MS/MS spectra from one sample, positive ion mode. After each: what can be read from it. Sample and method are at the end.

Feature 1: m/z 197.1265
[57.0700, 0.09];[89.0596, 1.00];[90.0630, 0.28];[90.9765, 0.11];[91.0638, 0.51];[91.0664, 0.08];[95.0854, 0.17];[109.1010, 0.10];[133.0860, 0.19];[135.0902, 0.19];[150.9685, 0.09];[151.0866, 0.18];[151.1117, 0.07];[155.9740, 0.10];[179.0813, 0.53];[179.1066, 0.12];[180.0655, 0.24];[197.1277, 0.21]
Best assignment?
Small ions: 151.1117 C10H15O+, 151.0866 C8H11N2O+, 109.1010 C8H13+, 95.0854 C7H11+, 89.0596 C4H9O2+, 57.0700 C4H9+. Elutes at 357 s.

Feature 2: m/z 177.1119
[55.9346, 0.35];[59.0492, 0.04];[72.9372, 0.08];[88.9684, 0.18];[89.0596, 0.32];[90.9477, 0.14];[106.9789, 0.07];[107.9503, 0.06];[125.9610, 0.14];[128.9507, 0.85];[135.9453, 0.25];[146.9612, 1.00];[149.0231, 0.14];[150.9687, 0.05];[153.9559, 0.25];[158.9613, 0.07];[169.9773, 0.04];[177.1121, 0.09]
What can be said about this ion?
Likely inorganic or metal-containing ion. Elutes at 357 s.

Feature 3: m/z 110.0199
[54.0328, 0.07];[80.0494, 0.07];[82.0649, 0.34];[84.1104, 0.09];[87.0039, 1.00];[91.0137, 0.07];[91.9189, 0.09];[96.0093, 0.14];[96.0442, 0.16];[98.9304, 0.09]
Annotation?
Not annotated. Elutes at 359 s.

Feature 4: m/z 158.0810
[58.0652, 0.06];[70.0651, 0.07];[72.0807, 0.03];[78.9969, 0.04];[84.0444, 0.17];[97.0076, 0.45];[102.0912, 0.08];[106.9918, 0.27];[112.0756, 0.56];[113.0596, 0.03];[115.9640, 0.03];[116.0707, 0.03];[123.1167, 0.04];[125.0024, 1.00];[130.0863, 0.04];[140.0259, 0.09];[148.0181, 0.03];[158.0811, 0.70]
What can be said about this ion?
Ion C7H12NO3+, likely [M+H]+ of C7H11NO3; structure open. Elutes at 359 s.

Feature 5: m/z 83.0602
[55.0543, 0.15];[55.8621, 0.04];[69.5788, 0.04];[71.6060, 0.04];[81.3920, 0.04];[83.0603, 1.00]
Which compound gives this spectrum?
Tentative composition C4H7N2+. Possibly formed in the source. Elutes at 361 s.

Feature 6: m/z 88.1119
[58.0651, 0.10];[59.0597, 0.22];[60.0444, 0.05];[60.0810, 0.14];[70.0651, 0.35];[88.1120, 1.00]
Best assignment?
Ion C5H14N+, likely [M+H]+ of C5H13N; structure open. Elutes at 362 s.

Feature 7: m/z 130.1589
[74.0963, 0.01];[84.0443, 0.01];[84.0807, 0.01];[86.0964, 0.03];[88.0755, 0.01];[88.1120, 0.92] "C5H14N+ loss of C3H6";[97.0076, 0.08];[120.0234, 0.02];[130.1590, 1.00] "precursor"
Annotation?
Composition C8H20N+; not identified further. This scan alone may not settle the call. Elutes at 362 s.

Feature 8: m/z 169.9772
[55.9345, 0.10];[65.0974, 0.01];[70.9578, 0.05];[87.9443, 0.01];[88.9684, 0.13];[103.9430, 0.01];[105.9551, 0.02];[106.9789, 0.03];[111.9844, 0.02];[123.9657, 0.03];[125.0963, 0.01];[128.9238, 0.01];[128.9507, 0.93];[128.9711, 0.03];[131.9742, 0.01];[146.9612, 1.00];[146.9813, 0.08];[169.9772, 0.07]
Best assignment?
Likely inorganic or metal-containing ion. Elutes at 363 s.

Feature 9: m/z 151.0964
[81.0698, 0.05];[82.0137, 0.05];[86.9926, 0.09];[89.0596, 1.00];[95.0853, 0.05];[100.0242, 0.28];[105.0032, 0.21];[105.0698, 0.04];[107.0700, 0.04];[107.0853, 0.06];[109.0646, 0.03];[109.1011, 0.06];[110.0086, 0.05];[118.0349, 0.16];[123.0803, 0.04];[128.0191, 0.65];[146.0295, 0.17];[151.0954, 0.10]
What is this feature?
[M+H]+ of C6H14O4; a weak lead is Triethylene glycol, OCCOCCOCCO or something close to it. Elutes at 363 s.

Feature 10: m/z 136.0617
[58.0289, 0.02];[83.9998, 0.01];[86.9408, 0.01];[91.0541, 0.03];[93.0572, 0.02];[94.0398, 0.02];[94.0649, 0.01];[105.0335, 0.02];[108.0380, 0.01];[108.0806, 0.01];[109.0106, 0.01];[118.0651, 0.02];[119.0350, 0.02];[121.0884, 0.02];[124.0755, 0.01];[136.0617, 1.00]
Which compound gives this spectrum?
Composition C5H6N5+; not identified further. Elutes at 363 s.

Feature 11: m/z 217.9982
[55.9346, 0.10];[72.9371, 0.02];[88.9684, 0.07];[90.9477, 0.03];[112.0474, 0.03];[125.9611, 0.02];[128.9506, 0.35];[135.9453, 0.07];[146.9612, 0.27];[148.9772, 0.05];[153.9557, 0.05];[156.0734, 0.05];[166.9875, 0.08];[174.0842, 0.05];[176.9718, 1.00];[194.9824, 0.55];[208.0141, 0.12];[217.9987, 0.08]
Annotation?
Likely inorganic or metal-containing ion. Elutes at 364 s.

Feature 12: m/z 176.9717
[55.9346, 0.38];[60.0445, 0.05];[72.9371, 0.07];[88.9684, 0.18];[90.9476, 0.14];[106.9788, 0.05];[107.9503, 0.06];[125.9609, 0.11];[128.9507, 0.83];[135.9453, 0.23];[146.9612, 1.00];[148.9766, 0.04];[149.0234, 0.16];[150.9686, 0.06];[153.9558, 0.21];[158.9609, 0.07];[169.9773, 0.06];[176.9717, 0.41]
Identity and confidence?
Likely inorganic or metal-containing ion. Elutes at 364 s.

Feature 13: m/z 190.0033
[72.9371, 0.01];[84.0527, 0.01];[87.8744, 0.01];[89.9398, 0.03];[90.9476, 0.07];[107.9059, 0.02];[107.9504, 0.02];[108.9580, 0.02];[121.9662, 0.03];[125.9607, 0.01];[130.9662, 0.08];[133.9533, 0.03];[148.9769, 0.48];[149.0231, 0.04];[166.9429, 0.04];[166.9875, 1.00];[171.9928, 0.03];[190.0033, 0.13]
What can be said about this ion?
Likely inorganic or metal-containing ion. Elutes at 364 s.

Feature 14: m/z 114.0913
[57.0702, 0.03];[60.0445, 0.27] "C2H6NO+ loss of C4H6";[70.0651, 1.00] "C4H8N+ loss of C2H4O";[70.9950, 0.03];[71.0491, 0.04];[71.0854, 0.03];[72.0445, 0.04] "C3H6NO+ loss of C3H6";[72.0807, 0.03];[74.0600, 0.09] "C3H8NO+ loss of C3H4";[74.0964, 0.04];[74.9376, 0.07];[88.0756, 0.06] "C4H10NO+ loss of C2H2";[92.9479, 0.03]
Best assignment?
Ion C6H12NO+, likely [M+H]+ of C6H11NO; structure open. Elutes at 369 s.
Structure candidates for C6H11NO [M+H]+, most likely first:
  0.20 2,4,5-trimethyl-2,5-dihydro-1,3-oxazole, CC1=NC(C)OC1C
  0.80 none of these

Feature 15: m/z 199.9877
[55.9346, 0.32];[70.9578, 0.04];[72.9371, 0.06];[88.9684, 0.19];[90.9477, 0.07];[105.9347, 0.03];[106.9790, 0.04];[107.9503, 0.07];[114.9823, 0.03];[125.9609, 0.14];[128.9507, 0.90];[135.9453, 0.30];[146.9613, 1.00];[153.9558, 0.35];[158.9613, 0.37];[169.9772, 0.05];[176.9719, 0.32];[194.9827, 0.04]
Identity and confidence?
Likely inorganic or metal-containing ion. Elutes at 369 s.

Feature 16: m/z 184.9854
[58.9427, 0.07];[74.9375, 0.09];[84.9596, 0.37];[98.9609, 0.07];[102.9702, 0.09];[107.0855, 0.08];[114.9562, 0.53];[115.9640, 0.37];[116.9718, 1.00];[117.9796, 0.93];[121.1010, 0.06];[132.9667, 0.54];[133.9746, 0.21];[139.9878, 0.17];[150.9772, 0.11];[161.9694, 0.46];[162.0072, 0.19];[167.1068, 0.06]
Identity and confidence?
Likely inorganic or metal-containing ion. Elutes at 369 s.

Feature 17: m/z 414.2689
[70.0652, 0.18] "C4H8N+";[72.0806, 0.02] "C4H10N+";[84.0806, 0.01] "C5H10N+";[86.0965, 0.01];[88.0755, 0.02] "C4H10NO+";[89.0596, 0.03] "C4H9O2+";[114.0913, 0.14] "C6H12NO+";[132.1017, 0.01] "C6H14NO2+";[176.1280, 0.24] "C8H18NO3+";[220.1548, 0.04] "C10H22NO4+";[264.1805, 0.04] "C12H26NO5+";[280.3142, 0.01];[303.2856, 0.01];[308.2061, 0.08] "C14H30NO6+";[309.8688, 0.01];[409.6910, 0.01];[414.2693, 1.00] "precursor"
Annotation?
Ion C18H40NO9+, likely [M+H]+ of C18H39NO9; structure open. Elutes at 373 s.
Structure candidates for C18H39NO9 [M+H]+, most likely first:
  0.34 OCCOCCOCCNCCOCCOCCOCCOCCOCCO
  0.21 OCCOCCOCCOCCNCCOCCOCCOCCOCCO
  0.05 OCCOCCNCCOCCOCCOCCOCCOCCOCCO
  0.40 none of these

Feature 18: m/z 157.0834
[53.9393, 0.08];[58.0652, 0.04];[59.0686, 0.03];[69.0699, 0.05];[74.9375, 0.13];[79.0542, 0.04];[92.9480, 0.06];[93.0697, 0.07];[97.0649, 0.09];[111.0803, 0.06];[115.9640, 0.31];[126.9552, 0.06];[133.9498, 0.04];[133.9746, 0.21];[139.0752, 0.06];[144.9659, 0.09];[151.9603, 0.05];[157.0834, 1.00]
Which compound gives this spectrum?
No confident match or formula. Elutes at 373 s.

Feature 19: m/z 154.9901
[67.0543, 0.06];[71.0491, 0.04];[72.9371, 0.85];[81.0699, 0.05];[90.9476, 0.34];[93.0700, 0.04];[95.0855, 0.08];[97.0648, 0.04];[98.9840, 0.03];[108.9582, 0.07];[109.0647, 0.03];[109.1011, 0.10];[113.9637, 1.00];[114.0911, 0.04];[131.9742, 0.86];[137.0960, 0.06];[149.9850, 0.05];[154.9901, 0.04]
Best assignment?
Likely inorganic or metal-containing ion. Elutes at 375 s.

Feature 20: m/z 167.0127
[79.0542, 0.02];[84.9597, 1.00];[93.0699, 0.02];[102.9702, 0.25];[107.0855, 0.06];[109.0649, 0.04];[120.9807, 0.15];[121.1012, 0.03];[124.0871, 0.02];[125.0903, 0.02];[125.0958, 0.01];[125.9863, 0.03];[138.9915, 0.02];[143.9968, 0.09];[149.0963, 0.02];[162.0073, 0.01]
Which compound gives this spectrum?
Likely inorganic or metal-containing ion. Elutes at 376 s.

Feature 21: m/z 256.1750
[87.0441, 0.01];[89.0597, 1.00] "C4H9O2+";[107.0702, 0.04];[133.0859, 0.64] "C6H13O3+";[151.0964, 0.07] "C6H15O4+";[177.1120, 0.12] "C8H17O4+ loss of C2H9NO2";[195.1226, 0.04] "C8H19O5+ loss of C2H7NO";[239.1487, 0.84] "C10H23O6+ loss of NH3"
What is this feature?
[M+NH4]+ of C10H22O6; probably pentaethylene glycol, OCCOCCOCCOCCOCCO or a near isomer. Class: Organooxygen compounds. Elutes at 376 s.
Structure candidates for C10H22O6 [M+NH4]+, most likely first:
  0.46 pentaethylene glycol, OCCOCCOCCOCCOCCO
  0.54 none of these

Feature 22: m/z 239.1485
[87.0441, 0.01];[89.0597, 1.00] "C4H9O2+";[90.0630, 0.64];[107.0702, 0.04];[108.0736, 0.02];[133.0859, 0.27] "C6H13O3+";[134.0892, 0.40];[151.0963, 0.02];[152.0997, 0.03];[177.1120, 0.02];[178.1155, 0.06];[196.1259, 0.03]
What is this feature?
[M+H]+ of C10H22O6; best candidate, uncertain: pentaethylene glycol, OCCOCCOCCOCCOCCO. Elutes at 377 s.
Structure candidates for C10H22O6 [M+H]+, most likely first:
  0.64 pentaethylene glycol, OCCOCCOCCOCCOCCO
  0.36 none of these

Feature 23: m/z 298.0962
[61.0108, 0.05] "C2H5S+";[71.0491, 0.01];[75.0263, 0.02];[97.0284, 0.02];[98.0316, 0.01];[114.0597, 0.10];[132.0703, 0.04];[136.0618, 1.00] "C5H6N5+ protonated adenine";[137.0588, 0.23] "C8H9O2+";[137.0651, 0.69];[145.0315, 0.02];[146.0352, 0.01];[158.0859, 0.10];[163.0421, 0.02];[164.0457, 0.02];[202.1124, 0.01];[246.1379, 0.03]
What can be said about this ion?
[M+H]+ of C11H15N5O3S, probably 5'-methylthioadenosine, CSCC1OC(n2cnc3c(N)ncnc32)C(O)C1O. Class: 5'-deoxyribonucleosides. Elutes at 378 s.
Structure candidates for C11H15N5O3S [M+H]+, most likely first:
  0.79 5'-methylthioadenosine, CSCC1OC(n2cnc3c(N)ncnc32)C(O)C1O
  0.03 CSCC1OCC(O)(n2cnc3c(N)ncnc32)C1O
  0.18 none of these

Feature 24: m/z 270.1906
[87.0441, 0.01];[89.0597, 0.51] "C4H9O2+";[103.0389, 0.03];[107.0703, 0.02];[131.0701, 0.01];[133.0858, 0.49] "C6H13O3+";[151.0963, 0.04];[177.1121, 0.11] "C8H17O4+ loss of C3H11NO2";[195.1225, 0.03];[239.1487, 1.00] "C10H23O6+ loss of CH5N";[270.1909, 0.02] "precursor"
Which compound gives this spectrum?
[M+NH4]+ of C11H24O6; best candidate, uncertain: 2,5,8,11,14-Pentaoxahexadecan-16-ol, COCCOCCOCCOCCOCCO. Class: Organooxygen compounds. Elutes at 378 s.
Structure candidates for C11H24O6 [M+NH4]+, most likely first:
  0.60 2,5,8,11,14-Pentaoxahexadecan-16-ol, COCCOCCOCCOCCOCCO
  0.40 none of these

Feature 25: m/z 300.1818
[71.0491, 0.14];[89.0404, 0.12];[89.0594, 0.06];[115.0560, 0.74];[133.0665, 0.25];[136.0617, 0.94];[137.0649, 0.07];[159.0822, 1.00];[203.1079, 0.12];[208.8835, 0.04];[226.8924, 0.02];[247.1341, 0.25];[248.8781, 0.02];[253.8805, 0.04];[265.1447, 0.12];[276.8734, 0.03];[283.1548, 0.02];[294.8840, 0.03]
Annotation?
Mass differences fit H2O + NH3 to 265.1447. Small ions: 136.0617 C5H6N5+, 89.0594 C4H9O2+, 71.0491 C4H7O+. Elutes at 378 s.

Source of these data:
Species: Komagataella phaffii
Acquired on: Q Exactive HF
Method: reverse phase, positive mode, DDA, Q Exactive HF
Title: Komagataella phaffii metabolites RP ACN
